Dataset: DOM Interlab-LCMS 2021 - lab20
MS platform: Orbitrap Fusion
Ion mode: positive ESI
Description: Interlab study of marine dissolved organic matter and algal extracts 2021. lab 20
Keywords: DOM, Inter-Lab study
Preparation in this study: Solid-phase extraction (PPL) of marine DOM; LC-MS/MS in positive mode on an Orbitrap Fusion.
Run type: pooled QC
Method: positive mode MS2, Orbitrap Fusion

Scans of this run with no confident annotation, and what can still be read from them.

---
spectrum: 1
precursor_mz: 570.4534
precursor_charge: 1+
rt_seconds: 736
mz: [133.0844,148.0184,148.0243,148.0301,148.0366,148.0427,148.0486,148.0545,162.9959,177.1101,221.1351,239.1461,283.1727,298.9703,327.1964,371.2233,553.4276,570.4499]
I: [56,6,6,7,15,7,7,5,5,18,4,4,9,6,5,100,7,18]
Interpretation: C29H64NO9+; most likely C29H60O9 as [M+NH4]+. No structure assigned. This scan alone may not settle the call.
Candidates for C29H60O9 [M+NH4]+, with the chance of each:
  CCCCCCCCCCCC(C)OCCOCCOCCOCCOCCOCCOCCOCCO 17%
  CCCCCCCCCCCCCOCCOCCOCCOCCOCCOCCOCCOCCO 5%
  none of these 78%
Peak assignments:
  133.0844 C6H13O3+
  177.1101 C8H17O4+
  221.1351 C10H21O5+
  239.1461 C10H23O6+
  283.1727 C12H27O7+
  371.2233 C16H35O9+ (loss of C13H29N)
  570.4499 C29H64NO9+ precursor

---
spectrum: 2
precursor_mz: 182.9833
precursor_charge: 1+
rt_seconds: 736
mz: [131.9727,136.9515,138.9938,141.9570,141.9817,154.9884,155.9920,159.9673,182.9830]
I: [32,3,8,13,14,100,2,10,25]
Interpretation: Likely inorganic or metal-containing ion.

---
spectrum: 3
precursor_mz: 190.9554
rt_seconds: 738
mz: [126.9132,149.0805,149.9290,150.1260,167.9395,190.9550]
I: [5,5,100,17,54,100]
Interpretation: Likely inorganic or metal-containing ion.

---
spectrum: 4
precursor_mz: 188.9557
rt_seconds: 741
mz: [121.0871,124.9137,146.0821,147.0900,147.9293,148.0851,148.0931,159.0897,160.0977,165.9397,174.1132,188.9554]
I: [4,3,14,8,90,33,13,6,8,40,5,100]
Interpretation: Unknown.

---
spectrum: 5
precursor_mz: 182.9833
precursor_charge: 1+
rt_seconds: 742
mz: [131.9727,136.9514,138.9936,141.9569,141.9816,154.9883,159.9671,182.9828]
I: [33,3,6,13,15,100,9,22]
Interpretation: Likely inorganic or metal-containing ion. This scan alone may not settle the call.

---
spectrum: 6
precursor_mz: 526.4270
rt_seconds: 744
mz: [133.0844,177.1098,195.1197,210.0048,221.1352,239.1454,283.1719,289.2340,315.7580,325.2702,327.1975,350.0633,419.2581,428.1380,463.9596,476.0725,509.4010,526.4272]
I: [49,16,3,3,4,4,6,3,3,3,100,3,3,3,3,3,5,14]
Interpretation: C27H60NO8+; most likely C27H56O8 as [M+NH4]+. No structure assigned.
Peak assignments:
  283.1719 C12H27O7+
  327.1975 C14H31O8+ (loss of C13H29N)
  526.4272 C27H60NO8+ precursor

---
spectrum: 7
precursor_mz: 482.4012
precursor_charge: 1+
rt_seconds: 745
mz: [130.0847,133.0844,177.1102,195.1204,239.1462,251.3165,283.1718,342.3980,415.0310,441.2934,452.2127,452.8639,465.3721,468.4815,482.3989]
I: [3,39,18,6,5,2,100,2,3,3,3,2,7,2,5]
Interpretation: C25H56NO7+; most likely C25H52O7 as [M+NH4]+. No structure assigned. Class: Organooxygen compounds.
Candidates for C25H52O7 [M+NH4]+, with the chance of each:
  CCCCCCCCCCCCCOCCOCCOCCOCCOCCOCCO 24%
  CCCCCCCCCCCC(C)OCCOCCOCCOCCOCCOCCO (in silico) 8%
  none of these 68%
Peak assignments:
  195.1204 C8H19O5+
  239.1462 C10H23O6+
  283.1718 C12H27O7+ (loss of C13H29N)
  465.3721 C25H53O7+ (loss of NH3)
  482.3989 C25H56NO7+ precursor

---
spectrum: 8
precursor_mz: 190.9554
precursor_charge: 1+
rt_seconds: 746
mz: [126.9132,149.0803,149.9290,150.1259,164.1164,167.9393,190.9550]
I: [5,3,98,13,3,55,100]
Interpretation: Likely inorganic or metal-containing ion.

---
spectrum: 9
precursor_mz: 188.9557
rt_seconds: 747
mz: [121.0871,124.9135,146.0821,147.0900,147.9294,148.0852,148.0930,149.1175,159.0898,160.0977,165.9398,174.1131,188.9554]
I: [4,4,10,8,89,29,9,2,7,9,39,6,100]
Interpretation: No confident match or formula.

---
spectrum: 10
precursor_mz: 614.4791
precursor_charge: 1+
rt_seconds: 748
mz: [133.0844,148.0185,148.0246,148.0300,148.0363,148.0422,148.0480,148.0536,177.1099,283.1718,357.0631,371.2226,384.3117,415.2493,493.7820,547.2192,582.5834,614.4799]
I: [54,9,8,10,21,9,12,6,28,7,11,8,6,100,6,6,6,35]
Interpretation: Not annotated.

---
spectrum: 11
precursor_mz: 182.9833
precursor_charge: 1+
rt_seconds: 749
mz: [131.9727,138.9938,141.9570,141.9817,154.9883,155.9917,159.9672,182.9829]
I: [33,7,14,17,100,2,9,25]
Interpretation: Likely inorganic or metal-containing ion. This scan alone may not settle the call.

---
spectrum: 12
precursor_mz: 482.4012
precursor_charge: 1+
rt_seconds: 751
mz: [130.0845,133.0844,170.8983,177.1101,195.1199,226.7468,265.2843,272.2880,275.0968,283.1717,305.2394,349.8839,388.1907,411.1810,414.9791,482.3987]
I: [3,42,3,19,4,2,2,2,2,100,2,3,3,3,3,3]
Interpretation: C25H56NO7+; most likely C25H52O7 as [M+NH4]+. No structure assigned.
Candidates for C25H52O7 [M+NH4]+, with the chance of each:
  CCCCCCCCCCCCCOCCOCCOCCOCCOCCOCCO 24%
  CCCCCCCCCCCC(C)OCCOCCOCCOCCOCCOCCO (in silico) 8%
  none of these 68%
Peak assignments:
  283.1717 C12H27O7+ (loss of C13H29N)
  482.3987 C25H56NO7+ precursor

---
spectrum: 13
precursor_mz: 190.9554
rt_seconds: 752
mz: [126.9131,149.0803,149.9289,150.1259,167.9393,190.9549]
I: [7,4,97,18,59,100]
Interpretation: Likely inorganic or metal-containing ion.

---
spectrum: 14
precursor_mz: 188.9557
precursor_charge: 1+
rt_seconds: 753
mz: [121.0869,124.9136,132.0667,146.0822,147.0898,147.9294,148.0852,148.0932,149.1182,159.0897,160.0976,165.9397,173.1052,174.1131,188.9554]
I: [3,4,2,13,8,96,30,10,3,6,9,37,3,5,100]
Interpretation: No annotation.

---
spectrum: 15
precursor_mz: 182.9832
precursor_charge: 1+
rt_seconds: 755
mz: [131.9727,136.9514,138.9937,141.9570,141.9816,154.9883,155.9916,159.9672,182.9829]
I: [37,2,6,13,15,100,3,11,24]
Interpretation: Likely inorganic or metal-containing ion.

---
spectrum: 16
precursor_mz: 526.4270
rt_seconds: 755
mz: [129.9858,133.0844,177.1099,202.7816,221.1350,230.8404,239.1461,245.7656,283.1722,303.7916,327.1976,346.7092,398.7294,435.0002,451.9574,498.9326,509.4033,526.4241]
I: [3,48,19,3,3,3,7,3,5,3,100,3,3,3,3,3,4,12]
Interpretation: C27H60NO8+; most likely C27H56O8 as [M+NH4]+. No structure assigned. Class: Organooxygen compounds.
Peak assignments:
  239.1461 C10H23O6+
  283.1722 C12H27O7+
  327.1976 C14H31O8+ (loss of C13H29N)
  526.4241 C27H60NO8+ precursor

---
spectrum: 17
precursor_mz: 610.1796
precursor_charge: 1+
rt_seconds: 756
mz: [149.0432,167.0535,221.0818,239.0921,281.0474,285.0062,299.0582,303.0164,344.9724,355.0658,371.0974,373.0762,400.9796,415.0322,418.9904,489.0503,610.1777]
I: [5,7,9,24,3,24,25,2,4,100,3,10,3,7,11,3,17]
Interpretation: Likely siloxane background ion.

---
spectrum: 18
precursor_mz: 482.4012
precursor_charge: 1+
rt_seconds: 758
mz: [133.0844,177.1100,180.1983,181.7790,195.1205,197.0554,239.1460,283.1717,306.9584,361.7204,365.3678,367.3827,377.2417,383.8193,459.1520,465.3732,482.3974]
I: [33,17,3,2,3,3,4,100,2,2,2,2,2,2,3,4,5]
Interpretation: C25H56NO7+; most likely C25H52O7 as [M+NH4]+. No structure assigned.
Candidates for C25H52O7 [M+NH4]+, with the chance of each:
  CCCCCCCCCCCCCOCCOCCOCCOCCOCCOCCO 24%
  CCCCCCCCCCCC(C)OCCOCCOCCOCCOCCOCCO (in silico) 8%
  none of these 68%
Peak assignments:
  239.1460 C10H23O6+
  283.1717 C12H27O7+ (loss of C13H29N)
  482.3974 C25H56NO7+ precursor

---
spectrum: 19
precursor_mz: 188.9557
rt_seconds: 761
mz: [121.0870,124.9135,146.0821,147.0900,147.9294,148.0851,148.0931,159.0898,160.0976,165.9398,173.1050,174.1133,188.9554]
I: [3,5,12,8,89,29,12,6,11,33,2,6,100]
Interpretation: Unassigned.

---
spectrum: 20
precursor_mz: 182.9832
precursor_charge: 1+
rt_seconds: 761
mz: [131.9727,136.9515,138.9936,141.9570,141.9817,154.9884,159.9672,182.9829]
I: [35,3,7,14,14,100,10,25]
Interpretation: Likely inorganic or metal-containing ion.

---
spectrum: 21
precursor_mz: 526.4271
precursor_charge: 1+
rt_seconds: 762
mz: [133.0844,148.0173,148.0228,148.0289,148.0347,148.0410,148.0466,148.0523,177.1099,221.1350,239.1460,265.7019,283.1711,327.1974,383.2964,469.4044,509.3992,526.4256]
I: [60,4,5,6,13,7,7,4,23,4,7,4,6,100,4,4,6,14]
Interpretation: C27H60NO8+; most likely C27H56O8 as [M+NH4]+. No structure assigned.
Peak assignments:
  239.1460 C10H23O6+
  283.1711 C12H27O7+
  327.1974 C14H31O8+ (loss of C13H29N)
  509.3992 C27H57O8+ (loss of NH3)
  526.4256 C27H60NO8+ precursor

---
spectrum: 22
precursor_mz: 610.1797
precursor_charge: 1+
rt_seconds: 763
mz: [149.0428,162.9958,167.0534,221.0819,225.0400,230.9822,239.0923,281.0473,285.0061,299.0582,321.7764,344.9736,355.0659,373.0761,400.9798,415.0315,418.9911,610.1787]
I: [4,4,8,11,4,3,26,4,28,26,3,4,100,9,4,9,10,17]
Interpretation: Likely siloxane background ion.

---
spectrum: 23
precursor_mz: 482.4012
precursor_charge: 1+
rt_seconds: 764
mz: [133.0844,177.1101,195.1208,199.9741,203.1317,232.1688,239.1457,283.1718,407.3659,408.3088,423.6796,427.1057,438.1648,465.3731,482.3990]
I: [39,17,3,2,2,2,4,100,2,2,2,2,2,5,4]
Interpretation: C25H56NO7+; most likely C25H52O7 as [M+NH4]+. No structure assigned.
Candidates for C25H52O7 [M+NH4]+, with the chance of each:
  CCCCCCCCCCCCCOCCOCCOCCOCCOCCOCCO 24%
  CCCCCCCCCCCC(C)OCCOCCOCCOCCOCCOCCO (in silico) 8%
  none of these 68%
Peak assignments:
  239.1457 C10H23O6+
  283.1718 C12H27O7+ (loss of C13H29N)
  465.3731 C25H53O7+ (loss of NH3)
  482.3990 C25H56NO7+ precursor

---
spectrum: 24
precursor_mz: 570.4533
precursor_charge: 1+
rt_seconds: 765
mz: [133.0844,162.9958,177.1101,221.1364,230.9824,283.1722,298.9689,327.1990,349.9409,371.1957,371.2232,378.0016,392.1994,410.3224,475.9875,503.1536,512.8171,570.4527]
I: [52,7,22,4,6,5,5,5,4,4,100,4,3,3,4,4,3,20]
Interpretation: C29H64NO9+; most likely C29H60O9 as [M+NH4]+. No structure assigned. This scan alone may not settle the call.
Candidates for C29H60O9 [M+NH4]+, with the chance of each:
  CCCCCCCCCCCC(C)OCCOCCOCCOCCOCCOCCOCCOCCO 19%
  CCCCCCCCCCCCCOCCOCCOCCOCCOCCOCCOCCOCCO 5%
  none of these 76%
Peak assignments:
  133.0844 C6H13O3+
  177.1101 C8H17O4+
  283.1722 C12H27O7+
  371.2232 C16H35O9+ (loss of C13H29N)
  570.4527 C29H64NO9+ precursor

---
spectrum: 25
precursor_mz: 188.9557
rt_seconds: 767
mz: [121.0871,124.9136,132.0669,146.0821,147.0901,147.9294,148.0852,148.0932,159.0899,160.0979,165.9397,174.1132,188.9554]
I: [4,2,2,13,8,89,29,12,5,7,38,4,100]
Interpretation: No annotation.
